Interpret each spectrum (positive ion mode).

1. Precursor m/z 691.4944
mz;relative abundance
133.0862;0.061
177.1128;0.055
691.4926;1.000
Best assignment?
C35H72NaO11+; most likely C35H72O11 as [M+Na]+. No structure assigned. Another ion of the same compound would help confirm this. RT = 9.7 min.
Annotated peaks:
- 133.0862 = C6H13O3+
- 177.1128 = C8H17O4+
- 691.4926 = C35H72NaO11+ (precursor)

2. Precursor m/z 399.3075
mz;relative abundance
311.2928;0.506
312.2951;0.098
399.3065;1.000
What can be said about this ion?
C21H44NaO5+; most likely C21H44O5 as [M+Na]+. No structure assigned. Another ion of the same compound would help confirm this. RT = 9.0 min.
Annotated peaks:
- 311.2928 = C20H39O2+ (loss of CH5NaO3)
- 399.3065 = C21H44NaO5+ (precursor)

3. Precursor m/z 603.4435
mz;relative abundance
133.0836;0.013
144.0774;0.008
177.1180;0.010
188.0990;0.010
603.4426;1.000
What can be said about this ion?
Ion formula probably C31H64NaO9+. A better scan would help confirm this. RT = 9.8 min

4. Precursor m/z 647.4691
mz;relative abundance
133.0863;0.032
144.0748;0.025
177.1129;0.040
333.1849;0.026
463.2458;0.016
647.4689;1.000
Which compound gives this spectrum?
C33H68NaO10+; most likely C33H68O10 as [M+Na]+. No structure assigned. Another ion of the same compound would help confirm this. RT = 9.7 min.
Annotated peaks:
- 133.0863 = C6H13O3+
- 177.1129 = C8H17O4+
- 463.2458 = C20H40NaO10+
- 647.4689 = C33H68NaO10+ (precursor)

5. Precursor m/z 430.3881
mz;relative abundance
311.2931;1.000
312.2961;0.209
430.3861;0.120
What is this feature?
[M]+ of C25H52NO4; a weak lead is bis(2-hydroxyethyl)-methyl-(2-octadecanoyloxyethyl)azanium, CCCCCCCCCCCCCCCCCC(=O)OCC[N+](C)(CCO)CCO or something close to it. RT = 8.7 min.
Chance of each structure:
- bis(2-hydroxyethyl)-methyl-(2-octadecanoyloxyethyl)azanium, CCCCCCCCCCCCCCCCCC(=O)OCC[N+](C)(CCO)CCO as [M]+: 62%
- 2-(2-prop-2-enoxyethoxy)ethyl octadecanoate, C=CCOCCOCCOC(=O)CCCCCCCCCCCCCCCCC as [M+NH4]+: 4%
- 2-[2-[2-(methylamino)ethoxy]ethoxy]ethyl octadecanoate, CCCCCCCCCCCCCCCCCC(=O)OCCOCCOCCNC as [M+H]+: 3%
- something else: 31%
Annotated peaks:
- 311.2931 = C20H39O2+
- 430.3861 = C25H52NO4+ (precursor)

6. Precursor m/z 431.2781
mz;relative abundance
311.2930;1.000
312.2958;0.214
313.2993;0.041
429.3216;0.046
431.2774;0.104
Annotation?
Ion formula C26H39O5+; adduct and structure open. A better scan would help confirm this. RT = 8.7 min

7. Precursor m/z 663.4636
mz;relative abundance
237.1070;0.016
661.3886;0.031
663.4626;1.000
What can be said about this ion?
Ion formula C33H68NaO11+; adduct and structure open. Another ion of the same compound would help confirm this. RT = 8.8 min

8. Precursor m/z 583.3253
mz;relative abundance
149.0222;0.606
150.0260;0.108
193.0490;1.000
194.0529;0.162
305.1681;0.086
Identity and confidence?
Ion formula probably C34H47O8+. RT = 10.9 min.
Annotated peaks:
- 149.0222 = C8H5O3+
- 193.0490 = C10H9O4+

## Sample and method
Study organism: Homo sapiens
Instrument: maXis
Preparation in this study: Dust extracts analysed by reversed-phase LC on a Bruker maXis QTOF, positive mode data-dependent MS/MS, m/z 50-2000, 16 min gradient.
Health: no asthma
Material: child mattress dust
Dataset: Mattress Dust
MassIVE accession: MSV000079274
